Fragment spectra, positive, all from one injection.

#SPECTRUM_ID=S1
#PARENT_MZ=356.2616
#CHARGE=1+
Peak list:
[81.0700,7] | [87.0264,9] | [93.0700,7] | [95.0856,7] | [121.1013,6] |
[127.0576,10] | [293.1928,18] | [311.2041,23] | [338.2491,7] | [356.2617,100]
Losses from the precursor: H2O to 338.2491, C2H7N to 311.2041. Fragments: 311.2041 C18H31O2S+, 293.1928 C18H29OS+, 127.0576 C7H11S+, 93.0700 C7H9+, 87.0264 C4H7S+, 81.0700 C6H9+. Ion formula probably C20H38NO2S+. It comes off at 4.8 min.

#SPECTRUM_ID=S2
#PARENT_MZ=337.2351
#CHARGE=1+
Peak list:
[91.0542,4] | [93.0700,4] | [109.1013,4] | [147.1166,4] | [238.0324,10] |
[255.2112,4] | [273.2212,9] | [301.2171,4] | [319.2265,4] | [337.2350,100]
Losses from the precursor: H2O to 319.2265, CH2O2 + H2O to 273.2212. Ion formula probably C20H33O4+. Another ion of the same compound would help confirm this. It comes off at 4.9 min.

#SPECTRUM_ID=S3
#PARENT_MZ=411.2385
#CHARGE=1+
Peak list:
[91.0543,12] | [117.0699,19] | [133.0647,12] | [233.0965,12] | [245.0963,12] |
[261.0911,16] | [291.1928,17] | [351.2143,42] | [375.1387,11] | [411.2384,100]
Small ions: 117.0699 C9H9+, 91.0543 C7H7+. Formula: undetermined. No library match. It comes off at 4.9 min.

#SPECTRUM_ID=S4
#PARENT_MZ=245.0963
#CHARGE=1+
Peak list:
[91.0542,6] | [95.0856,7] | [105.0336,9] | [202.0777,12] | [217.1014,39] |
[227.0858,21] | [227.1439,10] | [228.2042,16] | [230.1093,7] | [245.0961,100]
Losses from the precursor: H2O to 227.0858, CO to 217.1014. Main product ions: 227.0858 C18H11+, 217.1014 C17H13+. Ion formula probably C18H13O+. It comes off at 4.9 min.
Ranked candidates for C18H12O [M+H]+: tetraphen-1-ol, Oc1cccc2ccc3cc4ccccc4cc3c12 13% | c1ccc2c(c1)OC1c3cccc4cccc(c34)C21 9% | chrysen-6-ol, Oc1cc2c3ccccc3ccc2c2ccccc12 8% | 2-phenyldibenzofuran, c1ccc(-c2ccc3oc4ccccc4c3c2)cc1 5% | something else 65%

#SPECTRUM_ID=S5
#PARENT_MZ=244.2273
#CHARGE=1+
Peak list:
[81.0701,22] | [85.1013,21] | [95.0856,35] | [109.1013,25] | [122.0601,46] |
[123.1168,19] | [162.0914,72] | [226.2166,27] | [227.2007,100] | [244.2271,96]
Losses from the precursor: NH3 to 227.2007, H2O to 226.2166. Peaks explained: 227.2007 C14H27O2+, 226.2166 C14H28NO+, 109.1013 C8H13+, 95.0856 C7H11+, 85.1013 C6H13+, 81.0701 C6H9+. [M+H]+ of C14H29NO2; a weak lead is N-lauroylethanolamine, CCCCCCCCCCCC(=O)NCCO or something close to it. Class: Organonitrogen compounds. It comes off at 4.9 min.

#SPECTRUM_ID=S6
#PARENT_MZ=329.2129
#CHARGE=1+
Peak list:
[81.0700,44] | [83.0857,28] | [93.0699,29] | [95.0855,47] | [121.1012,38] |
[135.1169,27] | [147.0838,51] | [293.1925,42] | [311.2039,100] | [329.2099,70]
Losses from the precursor: H2O to 311.2039, 2 H2O to 293.1925. Small ions: 121.1012 C9H13+, 95.0855 C7H11+, 93.0699 C7H9+, 83.0857 C6H11+, 81.0700 C6H9+. Ranked ion formulas (unconfirmed): C18H33O3S+ (96% of fragment height). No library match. It comes off at 4.9 min.

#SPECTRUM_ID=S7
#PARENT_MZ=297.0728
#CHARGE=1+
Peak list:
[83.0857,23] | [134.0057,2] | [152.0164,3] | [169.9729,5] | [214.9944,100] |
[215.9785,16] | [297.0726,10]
Fragments: 214.9944 C7H7N2O2S2+, 169.9729 C6H4NOS2+, 83.0857 C6H11+. [M+H]+ of C13H16N2O2S2; best candidate, uncertain: N-cyclohexyl-1,3-benzothiazole-2-sulfonamide, O=S(=O)(NC1CCCCC1)c1nc2ccccc2s1. It comes off at 4.9 min.
Ranked candidates for C13H16N2O2S2 [M+H]+: N-cyclohexyl-1,3-benzothiazole-2-sulfonamide, O=S(=O)(NC1CCCCC1)c1nc2ccccc2s1 58% | something else 42%

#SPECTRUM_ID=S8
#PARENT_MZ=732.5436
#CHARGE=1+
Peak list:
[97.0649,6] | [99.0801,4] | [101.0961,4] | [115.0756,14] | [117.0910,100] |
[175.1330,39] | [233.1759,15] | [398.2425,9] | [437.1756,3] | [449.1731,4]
Fragments: 233.1759 C12H25O4+, 175.1330 C9H19O3+, 117.0910 C6H13O2+, 115.0756 C6H11O2+. Likely PPG (12), CC(O)COC(C)COC(C)COC(C)COC(C)COC(C)COC(C)COC(C)COC(C)COC(C)COC(C)COC(C)CO (C36H74O13, [M+NH4]+). It comes off at 5.0 min.
Ranked candidates for C36H74O13 [M+NH4]+: PPG (12), CC(O)COC(C)COC(C)COC(C)COC(C)COC(C)COC(C)COC(C)COC(C)COC(C)COC(C)COC(C)CO 88% | something else 12%

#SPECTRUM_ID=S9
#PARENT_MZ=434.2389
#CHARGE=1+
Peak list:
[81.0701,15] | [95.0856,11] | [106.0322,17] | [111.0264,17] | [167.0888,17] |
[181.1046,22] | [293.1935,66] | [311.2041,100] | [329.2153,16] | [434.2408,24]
C21H40NO4S2+; most likely C21H39NO4S2 as [M+H]+. No structure assigned. This scan alone may not settle the call. It comes off at 5.0 min.

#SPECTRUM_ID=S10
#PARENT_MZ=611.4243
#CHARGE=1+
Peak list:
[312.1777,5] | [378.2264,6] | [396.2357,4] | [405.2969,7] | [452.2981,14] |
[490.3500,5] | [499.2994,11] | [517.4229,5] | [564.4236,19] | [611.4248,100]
Ranked ion formulas (unconfirmed): C33H59N2O8+ (100% of fragment height). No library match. It comes off at 5.0 min.

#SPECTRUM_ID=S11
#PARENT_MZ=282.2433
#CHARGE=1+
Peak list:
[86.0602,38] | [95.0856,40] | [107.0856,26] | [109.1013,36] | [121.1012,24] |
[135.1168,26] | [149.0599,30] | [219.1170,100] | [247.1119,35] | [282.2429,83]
Main product ions: 95.0856 C7H11+, 86.0602 C4H8NO+. Composition C17H32NO2+; not identified further. It comes off at 5.0 min.

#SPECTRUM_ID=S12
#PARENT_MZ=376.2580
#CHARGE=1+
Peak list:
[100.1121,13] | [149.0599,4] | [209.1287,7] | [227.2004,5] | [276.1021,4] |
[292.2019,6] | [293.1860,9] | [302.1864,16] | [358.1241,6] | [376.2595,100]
C21H34N3O3+; most likely C21H33N3O3 as [M+H]+. No structure assigned. This scan alone may not settle the call. It comes off at 5.0 min.
Ranked candidates for C21H33N3O3 [M+H]+: CC(C)(C)C(=O)Nc1cc(NC(=O)C(C)(C)C)cc(NC(=O)C(C)(C)C)c1 15% | something else 85%

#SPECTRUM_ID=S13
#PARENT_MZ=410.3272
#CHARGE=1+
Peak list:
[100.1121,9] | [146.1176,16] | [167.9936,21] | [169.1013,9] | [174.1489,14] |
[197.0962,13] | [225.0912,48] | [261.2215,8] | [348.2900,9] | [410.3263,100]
Assigned ions: 348.2900 C22H38NO2+, 197.0962 C14H13O+, 174.1489 C9H20NO2+, 169.1013 C13H13+, 146.1176 C7H16NO2+, 100.1121 C6H14N+. Ion formula probably C24H44NO4+. It comes off at 5.0 min.

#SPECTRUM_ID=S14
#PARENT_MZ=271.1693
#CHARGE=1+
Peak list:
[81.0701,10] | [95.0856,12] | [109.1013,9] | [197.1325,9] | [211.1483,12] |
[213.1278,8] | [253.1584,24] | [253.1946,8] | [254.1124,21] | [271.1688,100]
Losses from the precursor: H2O to 253.1584, C2H4O2 to 211.1483. Composition C18H23O2+; not identified further. This scan alone may not settle the call. It comes off at 5.0 min.

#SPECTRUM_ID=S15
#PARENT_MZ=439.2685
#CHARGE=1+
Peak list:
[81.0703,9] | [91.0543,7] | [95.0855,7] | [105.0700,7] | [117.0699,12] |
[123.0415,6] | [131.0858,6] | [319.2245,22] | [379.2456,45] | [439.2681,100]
Losses from the precursor: C2H4O2 to 379.2456. Small ions: 117.0699 C9H9+, 105.0700 C8H9+, 95.0855 C7H11+, 91.0543 C7H7+, 81.0703 C6H9+. Ranked ion formulas (unconfirmed): C24H39O7+ (95% of fragment height). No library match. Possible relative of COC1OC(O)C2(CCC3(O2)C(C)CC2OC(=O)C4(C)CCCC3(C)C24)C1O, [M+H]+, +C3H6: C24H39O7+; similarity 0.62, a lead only. It comes off at 5.0 min.

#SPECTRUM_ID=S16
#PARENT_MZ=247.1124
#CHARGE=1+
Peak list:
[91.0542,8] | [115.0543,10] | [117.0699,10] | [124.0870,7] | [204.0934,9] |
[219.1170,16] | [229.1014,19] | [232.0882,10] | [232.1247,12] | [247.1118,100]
Losses from the precursor: H2O to 229.1014, CO to 219.1170. Fragments: 229.1014 C18H13+, 219.1170 C17H15+, 117.0699 C9H9+, 115.0543 C9H7+, 91.0542 C7H7+. C18H15O+; most likely C18H14O as [M+H]+. No structure assigned. It comes off at 5.0 min.

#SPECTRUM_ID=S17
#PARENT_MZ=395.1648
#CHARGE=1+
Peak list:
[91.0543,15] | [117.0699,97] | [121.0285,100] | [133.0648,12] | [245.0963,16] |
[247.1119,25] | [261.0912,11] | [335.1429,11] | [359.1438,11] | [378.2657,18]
Likely calcium adduct ion: CaC15H33NO6S+. It comes off at 5.1 min.

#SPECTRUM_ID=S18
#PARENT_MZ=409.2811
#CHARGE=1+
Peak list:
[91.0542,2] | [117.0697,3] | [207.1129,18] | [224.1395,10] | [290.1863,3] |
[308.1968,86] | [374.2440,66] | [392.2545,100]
Losses from the precursor: NH3 to 392.2545, H2O + NH3 to 374.2440. Ion formula probably C21H37N4O4+. It comes off at 5.1 min.
Ranked candidates for C21H33N3O4 [M+NH4]+: CC(C)(C)C(=O)Nc1cc(NC(=O)C(C)(C)C)c(O)c(NC(=O)C(C)(C)C)c1 (in silico) 17% | something else 83%

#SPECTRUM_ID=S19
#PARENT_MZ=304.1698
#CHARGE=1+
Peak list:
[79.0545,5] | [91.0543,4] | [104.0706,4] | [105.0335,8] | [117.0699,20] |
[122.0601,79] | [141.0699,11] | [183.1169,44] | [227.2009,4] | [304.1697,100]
Peaks explained: 183.1169 C14H15+, 141.0699 C11H9+, 122.0601 C7H8NO+, 117.0699 C9H9+. C21H22NO+; most likely C21H21NO as [M+H]+. No structure assigned. It comes off at 5.1 min.

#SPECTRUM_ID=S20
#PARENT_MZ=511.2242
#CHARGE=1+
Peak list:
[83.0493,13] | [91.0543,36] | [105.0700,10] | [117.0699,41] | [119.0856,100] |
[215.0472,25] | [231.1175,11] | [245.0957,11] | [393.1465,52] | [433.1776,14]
Losses from the precursor: C6H6 to 433.1776. Ion formula probably C29H36O6P+. This scan alone may not settle the call. It comes off at 5.2 min.

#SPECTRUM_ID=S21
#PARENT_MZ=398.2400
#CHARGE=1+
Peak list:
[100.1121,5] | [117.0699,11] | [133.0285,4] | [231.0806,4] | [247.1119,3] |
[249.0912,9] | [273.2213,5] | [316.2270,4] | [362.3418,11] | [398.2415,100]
C21H33N3NaO3+; most likely C21H33N3O3 as [M+Na]+. No structure assigned. Another ion of the same compound would help confirm this. It comes off at 5.2 min.

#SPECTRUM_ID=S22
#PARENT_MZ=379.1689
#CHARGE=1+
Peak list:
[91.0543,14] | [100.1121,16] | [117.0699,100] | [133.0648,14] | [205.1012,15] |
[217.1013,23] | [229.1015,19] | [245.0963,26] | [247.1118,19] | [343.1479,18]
Losses from the precursor: 2 H2O to 343.1479. Ion formula probably C27H23O2+. Another ion of the same compound would help confirm this. It comes off at 5.2 min.

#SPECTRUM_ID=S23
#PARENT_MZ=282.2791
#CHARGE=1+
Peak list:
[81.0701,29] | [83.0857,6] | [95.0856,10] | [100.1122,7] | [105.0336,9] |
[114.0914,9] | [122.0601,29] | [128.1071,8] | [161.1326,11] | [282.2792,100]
Assigned ions: 128.1071 C7H14NO+, 114.0914 C6H12NO+, 95.0856 C7H11+, 81.0701 C6H9+. C18H36NO+; most likely C18H35NO as [M+H]+. No structure assigned. It comes off at 5.2 min.

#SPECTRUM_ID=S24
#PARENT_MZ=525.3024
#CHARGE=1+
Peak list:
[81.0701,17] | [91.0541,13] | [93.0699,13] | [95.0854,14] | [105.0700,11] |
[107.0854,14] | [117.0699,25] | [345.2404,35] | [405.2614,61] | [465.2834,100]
Losses from the precursor: C2H4O2 to 465.2834, C6H12O6 to 345.2404. Small ions: 117.0699 C9H9+, 105.0700 C8H9+, 93.0699 C7H9+, 81.0701 C6H9+. Ranked ion formulas (unconfirmed): C26H46NaO9+ (100% of fragment height). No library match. It comes off at 5.2 min.

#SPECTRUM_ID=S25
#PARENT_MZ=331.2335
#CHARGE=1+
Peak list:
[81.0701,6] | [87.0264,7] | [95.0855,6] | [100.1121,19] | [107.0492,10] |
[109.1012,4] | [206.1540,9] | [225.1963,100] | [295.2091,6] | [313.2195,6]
Ranked ion formulas (unconfirmed): C15H31N4O4+ (82% of fragment height). Top candidate: [M+H]+ of C15H30N4O4. If C15H31N4O4+: assigned ions: 225.1963 C13H25N2O+, 100.1121 C6H14N+. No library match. It comes off at 5.2 min.

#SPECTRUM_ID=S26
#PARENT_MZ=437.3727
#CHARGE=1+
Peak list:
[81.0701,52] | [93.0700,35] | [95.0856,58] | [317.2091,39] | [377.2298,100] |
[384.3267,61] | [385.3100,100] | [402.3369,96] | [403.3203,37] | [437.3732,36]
Losses from the precursor: H2O + NH3 to 402.3369. Composition C26H49N2O3+; not identified further. Another ion of the same compound would help confirm this. It comes off at 5.2 min.

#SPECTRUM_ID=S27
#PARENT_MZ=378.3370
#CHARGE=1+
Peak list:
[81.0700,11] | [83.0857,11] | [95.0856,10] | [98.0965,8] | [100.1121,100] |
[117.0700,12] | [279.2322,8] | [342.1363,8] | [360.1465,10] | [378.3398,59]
Assigned ions: 117.0700 C9H9+, 100.1121 C6H14N+, 83.0857 C6H11+. C24H44NO2+; most likely C24H43NO2 as [M+H]+. No structure assigned. It comes off at 5.2 min.

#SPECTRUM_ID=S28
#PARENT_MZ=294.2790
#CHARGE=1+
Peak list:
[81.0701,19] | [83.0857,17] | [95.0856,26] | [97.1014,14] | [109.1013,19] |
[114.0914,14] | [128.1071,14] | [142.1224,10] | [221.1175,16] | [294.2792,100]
Assigned ions: 109.1013 C8H13+, 95.0856 C7H11+, 81.0701 C6H9+. A weak lead: FA 18:2 amide of methylamine, C19H35NO, [M+H]+. It comes off at 5.2 min.

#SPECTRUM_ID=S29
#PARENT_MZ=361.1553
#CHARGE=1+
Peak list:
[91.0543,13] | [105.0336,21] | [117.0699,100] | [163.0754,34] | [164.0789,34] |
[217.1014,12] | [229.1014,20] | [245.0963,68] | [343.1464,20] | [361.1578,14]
Losses from the precursor: H2O to 343.1464. Ion formula probably C27H21O+. This scan alone may not settle the call. It comes off at 5.3 min.

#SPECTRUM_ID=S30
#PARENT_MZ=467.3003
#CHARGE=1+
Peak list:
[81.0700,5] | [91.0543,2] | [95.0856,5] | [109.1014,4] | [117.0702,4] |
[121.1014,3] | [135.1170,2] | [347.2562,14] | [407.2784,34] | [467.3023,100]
Losses from the precursor: C2H4O2 to 407.2784. Small ions: 121.1014 C9H13+, 117.0702 C9H9+, 109.1014 C8H13+, 95.0856 C7H11+, 81.0700 C6H9+. Ranked ion formulas (unconfirmed): C26H43O7+ (97% of fragment height). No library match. It comes off at 5.3 min.

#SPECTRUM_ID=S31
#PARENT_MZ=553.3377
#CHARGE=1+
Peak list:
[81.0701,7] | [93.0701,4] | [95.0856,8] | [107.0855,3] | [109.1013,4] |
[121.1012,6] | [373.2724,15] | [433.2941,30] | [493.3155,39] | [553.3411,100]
Losses from the precursor: C2H4O2 to 493.3155, C6H12O6 to 373.2724. Ranked ion formulas (unconfirmed): C30H49O9+ (97% of fragment height); C31H45N4O5+ (100% of fragment height). If C30H49O9+: assigned ions: 493.3155 C28H45O7+, 433.2941 C26H41O5+, 373.2724 C24H37O3+. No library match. It comes off at 5.3 min.

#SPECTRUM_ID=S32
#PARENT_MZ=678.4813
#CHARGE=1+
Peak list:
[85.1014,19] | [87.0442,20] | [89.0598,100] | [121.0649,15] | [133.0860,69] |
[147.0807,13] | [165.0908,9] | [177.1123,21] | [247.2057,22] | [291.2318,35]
Assigned ions: 291.2318 C19H31O2+, 247.2057 C17H27O+, 133.0860 C6H13O3+, 89.0598 C4H9O2+. [M+NH4]+ of C35H64O11; a weak lead is CCCCCCCCCc1ccc(OCCOCCOCCOCCOCCOCCOCCOCCOCCOCCO)cc1 or something close to it. It comes off at 5.4 min.
Ranked candidates for C35H64O11 [M+NH4]+: CCCCCCCCCc1ccc(OCCOCCOCCOCCOCCOCCOCCOCCOCCOCCO)cc1 18% | CCCCCCC(C)(C)c1ccc(OCCOCCOCCOCCOCCOCCOCCOCCOCCOCCO)cc1 14% | CC(C)CC(C)CC(C)c1ccc(OCCOCCOCCOCCOCCOCCOCCOCCOCCOCCO)cc1 6% | something else 62%

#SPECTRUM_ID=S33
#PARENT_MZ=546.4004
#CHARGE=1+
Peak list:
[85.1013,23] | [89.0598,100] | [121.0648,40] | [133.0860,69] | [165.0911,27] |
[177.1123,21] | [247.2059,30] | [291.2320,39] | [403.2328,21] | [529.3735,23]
Losses from the precursor: NH3 to 529.3735. Fragments: 291.2320 C19H31O2+, 247.2059 C17H27O+, 165.0911 C10H13O2+, 121.0648 C8H9O+. [M+NH4]+ of C29H52O8; a weak lead is CCCCCCCCCc1ccc(OCCOCCOCCOCCOCCOCCOCCO)cc1 or something close to it. Class: Benzene and substituted derivatives. It comes off at 5.4 min.
Ranked candidates for C29H52O8 [M+NH4]+: CCCCCCCCCc1ccc(OCCOCCOCCOCCOCCOCCOCCO)cc1 22% | CCCCCCC(C)(C)c1ccc(OCCOCCOCCOCCOCCOCCOCCO)cc1 18% | something else 60%

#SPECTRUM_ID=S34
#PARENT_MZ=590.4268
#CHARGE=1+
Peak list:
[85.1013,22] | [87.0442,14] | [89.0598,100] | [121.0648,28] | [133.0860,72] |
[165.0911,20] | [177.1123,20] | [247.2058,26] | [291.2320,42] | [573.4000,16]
Losses from the precursor: NH3 to 573.4000. [M+NH4]+ of C31H56O9; a weak lead is CCCCCCCCCc1ccc(OCCOCCOCCOCCOCCOCCOCCOCCO)cc1 or something close to it. It comes off at 5.4 min.
Ranked candidates for C31H56O9 [M+NH4]+: CCCCCCCCCc1ccc(OCCOCCOCCOCCOCCOCCOCCOCCO)cc1 30% | CCCCCCC(C)(C)c1ccc(OCCOCCOCCOCCOCCOCCOCCOCCO)cc1 20% | something else 50%

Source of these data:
Organism or sample type: Marinobacter
Mass spectrometer: Q Exactive
Preparation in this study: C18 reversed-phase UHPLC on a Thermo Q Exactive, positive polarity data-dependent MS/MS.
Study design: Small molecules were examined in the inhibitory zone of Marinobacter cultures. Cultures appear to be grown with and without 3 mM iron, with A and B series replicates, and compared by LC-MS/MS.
Dataset: Bacterial inhibitory zone exp 20190118
Repository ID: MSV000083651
